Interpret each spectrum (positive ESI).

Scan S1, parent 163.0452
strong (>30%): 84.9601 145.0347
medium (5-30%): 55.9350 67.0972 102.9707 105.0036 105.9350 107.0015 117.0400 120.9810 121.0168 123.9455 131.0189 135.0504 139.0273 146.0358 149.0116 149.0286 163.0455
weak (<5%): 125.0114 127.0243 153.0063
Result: Neutral losses: H2O to 145.0347, CO to 135.0504, CH2O2 to 117.0400. No confident formula. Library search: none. RT 48 s.

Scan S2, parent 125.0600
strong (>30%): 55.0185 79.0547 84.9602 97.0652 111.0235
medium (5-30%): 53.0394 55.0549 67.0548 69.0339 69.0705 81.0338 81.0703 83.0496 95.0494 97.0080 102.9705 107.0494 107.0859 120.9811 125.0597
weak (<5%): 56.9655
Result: Tentative composition C7H9O2+. Estimated probability 0.51. RT 553 s.
Peaks:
  53.0394 = C4H5+ (C3H4O2 lost)
  55.0185 = C3H3O+ (C4H6O lost)
  55.0549 = C4H7+ (C3H2O2 lost)
  67.0548 = C5H7+ (C2H2O2 lost)
  69.0339 = C4H5O+ (C3H4O lost)
  69.0705 = C5H9+ (C2O2 lost)
  79.0547 = C6H7+ (CH2O2 lost)
  81.0338 = C5H5O+ (C2H4O lost)
  81.0703 = C6H9+ (CO2 lost)
  83.0496 = C5H7O+ (C2H2O lost)
  95.0494 = C6H7O+ (CH2O lost)
  97.0652 = C6H9O+ (CO lost)
  107.0494 = C7H7O+ (H2O lost)
  125.0597 = C7H9O2+ precursor

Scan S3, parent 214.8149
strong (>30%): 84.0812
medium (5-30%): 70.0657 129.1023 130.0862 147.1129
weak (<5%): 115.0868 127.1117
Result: No confident formula. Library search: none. RT 42 s.

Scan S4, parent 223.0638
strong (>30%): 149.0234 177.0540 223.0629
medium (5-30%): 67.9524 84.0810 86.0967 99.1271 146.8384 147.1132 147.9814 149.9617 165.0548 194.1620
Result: Fragments with one fitting formula: 84.0810 C5H10N+. No confident formula. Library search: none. RT 89 s.

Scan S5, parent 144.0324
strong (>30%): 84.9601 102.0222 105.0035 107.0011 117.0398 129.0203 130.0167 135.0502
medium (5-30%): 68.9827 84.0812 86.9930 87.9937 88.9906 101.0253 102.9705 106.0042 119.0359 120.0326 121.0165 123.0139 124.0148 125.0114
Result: Neutral losses: C2H2O to 102.0222, C3H9N to 84.9601. No confident formula. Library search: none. RT 47 s.

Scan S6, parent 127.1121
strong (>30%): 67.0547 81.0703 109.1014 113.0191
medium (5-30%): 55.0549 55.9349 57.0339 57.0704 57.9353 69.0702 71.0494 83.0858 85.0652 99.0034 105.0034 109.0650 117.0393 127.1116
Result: Likely formula C8H14O ([M+H]+, ion C8H15O+). Estimated probability 0.87. RT 506 s.
Peaks:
  55.0549 = C4H7+ (C4H8O lost)
  57.0339 = C3H5O+ (C5H10 lost)
  57.0704 = C4H9+ (C4H6O lost)
  67.0547 = C5H7+ (C3H8O lost)
  69.0702 = C5H9+ (C3H6O lost)
  71.0494 = C4H7O+ (C4H8 lost)
  81.0703 = C6H9+ (C2H6O lost)
  83.0858 = C6H11+ (C2H4O lost)
  85.0652 = C5H9O+ (C3H6 lost)
  109.1014 = C8H13+ (H2O lost)
  127.1116 = C8H15O+ precursor
Ranked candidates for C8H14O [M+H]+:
  Oct-1-en-3-one, C=CC(=O)CCCCC (28%)
  5-Methyl-5-hepten-2-one, CC=C(C)CCC(C)=O (7%)
  4-methylhept-3-enal, CCCC(C)=CCC=O (5%)
  2-Propan-2-ylcyclopentan-1-one, CC(C)C1CCCC1=O (3%)
  not listed (57%)

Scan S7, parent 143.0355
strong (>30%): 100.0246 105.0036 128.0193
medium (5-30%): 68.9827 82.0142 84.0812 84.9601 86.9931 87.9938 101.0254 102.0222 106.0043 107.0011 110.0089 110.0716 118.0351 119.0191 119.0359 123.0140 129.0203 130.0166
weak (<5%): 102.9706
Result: No confident formula. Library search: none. RT 48 s.

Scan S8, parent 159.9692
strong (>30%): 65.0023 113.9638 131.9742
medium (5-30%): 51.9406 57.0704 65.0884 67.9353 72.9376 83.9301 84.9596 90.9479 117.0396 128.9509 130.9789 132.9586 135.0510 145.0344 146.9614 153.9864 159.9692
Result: Likely inorganic or metal-containing ion. Estimated probability 0.65. RT 698 s.

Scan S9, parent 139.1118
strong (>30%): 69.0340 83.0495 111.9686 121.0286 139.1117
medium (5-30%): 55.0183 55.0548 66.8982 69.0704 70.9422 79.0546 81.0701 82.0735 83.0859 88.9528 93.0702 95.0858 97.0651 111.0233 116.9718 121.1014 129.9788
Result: Composition C9H15O+; not identified further. Estimated probability 1.00. RT 250 s.
Peaks:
  55.0183 = C3H3O+ (C6H12 lost)
  55.0548 = C4H7+ (C5H8O lost)
  69.0340 = C4H5O+ (C5H10 lost)
  69.0704 = C5H9+ (C4H6O lost)
  79.0546 = C6H7+ (C3H8O lost)
  81.0701 = C6H9+ (C3H6O lost)
  83.0495 = C5H7O+ (C4H8 lost)
  83.0859 = C6H11+ (C3H4O lost)
  93.0702 = C7H9+ (C2H6O lost)
  95.0858 = C7H11+ (C2H4O lost)
  97.0651 = C6H9O+ (C3H6 lost)
  121.1014 = C9H13+ (H2O lost)
  139.1117 = C9H15O+ precursor

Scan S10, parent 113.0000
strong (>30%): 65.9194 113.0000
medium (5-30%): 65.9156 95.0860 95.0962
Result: Tentative composition CH6O4P+. RT 147 s.

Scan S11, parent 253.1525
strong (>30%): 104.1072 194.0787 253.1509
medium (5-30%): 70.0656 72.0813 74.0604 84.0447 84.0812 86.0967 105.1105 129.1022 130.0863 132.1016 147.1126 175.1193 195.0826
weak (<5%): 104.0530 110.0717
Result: Neutral losses: C3H9N to 194.0787. Fragments with one fitting formula: 147.1126 C6H15N2O2+, 130.0863 C6H12NO2+, 129.1022 C6H13N2O+, 104.1072 C5H14NO+, 86.0967 C5H12N+, 84.0812 C5H10N+, 84.0447 C4H6NO+, 74.0604 C3H8NO+, 72.0813 C4H10N+, 70.0656 C4H8N+. No confident formula. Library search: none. RT 67 s.

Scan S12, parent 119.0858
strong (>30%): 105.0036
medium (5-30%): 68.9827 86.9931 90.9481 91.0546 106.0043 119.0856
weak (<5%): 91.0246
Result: Neutral losses: C2H4 to 91.0546. Fragments with one fitting formula: 91.0546 C7H7+. No confident formula. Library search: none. RT 43 s.

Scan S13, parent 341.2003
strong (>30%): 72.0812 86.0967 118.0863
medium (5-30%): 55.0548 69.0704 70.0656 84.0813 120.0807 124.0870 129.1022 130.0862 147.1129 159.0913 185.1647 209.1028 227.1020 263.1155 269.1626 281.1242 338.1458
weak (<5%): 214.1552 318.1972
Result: Fragments with one fitting formula: 147.1129 C6H15N2O2+, 130.0862 C6H12NO2+, 129.1022 C6H13N2O+, 124.0870 C6H10N3+, 120.0807 C8H10N+, 118.0863 C5H12NO2+, 86.0967 C5H12N+, 84.0813 C5H10N+, 72.0812 C4H10N+, 70.0656 C4H8N+, 69.0704 C5H9+, 55.0548 C4H7+. Candidate ion formulas, none certain: C16H29N4O2S+ 0.29. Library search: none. RT 526 s.

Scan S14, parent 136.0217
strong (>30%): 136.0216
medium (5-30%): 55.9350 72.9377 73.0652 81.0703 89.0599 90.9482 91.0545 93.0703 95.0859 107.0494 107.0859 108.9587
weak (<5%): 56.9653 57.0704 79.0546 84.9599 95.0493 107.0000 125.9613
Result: No confident formula. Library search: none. RT 302 s.

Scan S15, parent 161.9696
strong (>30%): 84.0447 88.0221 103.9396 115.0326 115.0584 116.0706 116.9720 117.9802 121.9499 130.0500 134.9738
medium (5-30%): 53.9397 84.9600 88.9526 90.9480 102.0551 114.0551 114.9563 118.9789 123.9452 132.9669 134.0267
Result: Likely inorganic or metal-containing ion. Estimated probability 0.80. RT 90 s.

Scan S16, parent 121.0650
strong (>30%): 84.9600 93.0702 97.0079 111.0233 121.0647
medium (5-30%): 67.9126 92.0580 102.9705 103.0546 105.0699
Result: Composition C8H9O+; not identified further. Much of the strong signal is not assigned to this ion. RT 274 s.

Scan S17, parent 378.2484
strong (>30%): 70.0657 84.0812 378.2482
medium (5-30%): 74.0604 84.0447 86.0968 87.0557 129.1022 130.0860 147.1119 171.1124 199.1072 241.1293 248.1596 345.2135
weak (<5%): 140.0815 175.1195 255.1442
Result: Fragments with one fitting formula: 129.1022 C6H13N2O+, 87.0557 C3H7N2O+, 86.0968 C5H12N+, 84.0812 C5H10N+, 84.0447 C4H6NO+, 74.0604 C3H8NO+, 70.0657 C4H8N+. Candidate ion formulas, none certain: C18H36NO7+ 0.50. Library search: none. RT 410 s.

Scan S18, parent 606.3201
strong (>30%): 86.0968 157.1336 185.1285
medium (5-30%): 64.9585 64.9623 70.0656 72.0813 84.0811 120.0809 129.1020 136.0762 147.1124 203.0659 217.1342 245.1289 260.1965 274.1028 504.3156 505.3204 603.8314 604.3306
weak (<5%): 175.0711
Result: Fragments with one fitting formula: 157.1336 C8H17N2O+, 136.0762 C8H10NO+, 120.0809 C8H10N+, 86.0968 C5H12N+, 84.0811 C5H10N+, 72.0813 C4H10N+, 70.0656 C4H8N+. No confident formula. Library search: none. RT 738 s.

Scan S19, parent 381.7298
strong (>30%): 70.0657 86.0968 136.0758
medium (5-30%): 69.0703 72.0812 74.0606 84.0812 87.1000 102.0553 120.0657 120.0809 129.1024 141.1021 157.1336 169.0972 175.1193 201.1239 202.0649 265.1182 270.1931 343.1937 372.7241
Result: Fragments with one fitting formula: 169.0972 C8H13N2O2+, 157.1336 C8H17N2O+, 136.0758 C8H10NO+, 129.1024 C6H13N2O+, 120.0809 C8H10N+, 120.0657 C4H10NO3+, 102.0553 C4H8NO2+, 86.0968 C5H12N+, 84.0812 C5H10N+, 74.0606 C3H8NO+, 72.0812 C4H10N+, 70.0657 C4H8N+, 69.0703 C5H9+. No confident formula. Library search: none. RT 613 s.

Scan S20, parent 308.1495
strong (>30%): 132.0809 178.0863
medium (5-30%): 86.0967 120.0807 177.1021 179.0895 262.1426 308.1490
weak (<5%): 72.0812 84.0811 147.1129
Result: Likely formula C16H21NO5 ([M+H]+, ion C16H22NO5+). Estimated probability 0.84. RT 591 s.
Peaks:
  72.0812 = C4H10N+
  84.0811 = C5H10N+
  86.0967 = C5H12N+
  120.0807 = C8H10N+
  132.0809 = C9H10N+
  178.0863 = C10H12NO2+
  308.1490 = C16H22NO5+ precursor

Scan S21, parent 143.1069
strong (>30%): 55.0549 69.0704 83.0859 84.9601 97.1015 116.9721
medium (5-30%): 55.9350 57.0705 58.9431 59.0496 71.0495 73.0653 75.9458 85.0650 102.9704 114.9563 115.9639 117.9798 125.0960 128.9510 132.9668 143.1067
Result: Likely formula C8H14O2 ([M+H]+, ion C8H15O2+). Estimated probability 0.86. RT 439 s.
Peaks:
  55.0549 = C4H7+ (C4H8O2 lost)
  57.0705 = C4H9+ (C4H6O2 lost)
  59.0496 = C3H7O+ (C5H8O lost)
  69.0704 = C5H9+ (C3H6O2 lost)
  71.0495 = C4H7O+ (C4H8O lost)
  73.0653 = C4H9O+ (C4H6O lost)
  83.0859 = C6H11+ (C2H4O2 lost)
  85.0650 = C5H9O+ (C3H6O lost)
  97.1015 = C7H13+ (CH2O2 lost)
  125.0960 = C8H13O+ (H2O lost)
  143.1067 = C8H15O2+ precursor

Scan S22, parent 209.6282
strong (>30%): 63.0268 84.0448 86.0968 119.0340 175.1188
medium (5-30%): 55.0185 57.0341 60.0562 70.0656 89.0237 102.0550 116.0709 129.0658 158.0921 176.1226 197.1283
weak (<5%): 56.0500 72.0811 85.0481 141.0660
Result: No confident formula. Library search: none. RT 76 s.

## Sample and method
Source: Pavona decussata
MS platform: ThermoTM Q-ExactiveTM mass spectrometer
Preparation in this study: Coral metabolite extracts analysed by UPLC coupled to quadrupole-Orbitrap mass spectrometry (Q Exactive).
Material: coral
Dataset: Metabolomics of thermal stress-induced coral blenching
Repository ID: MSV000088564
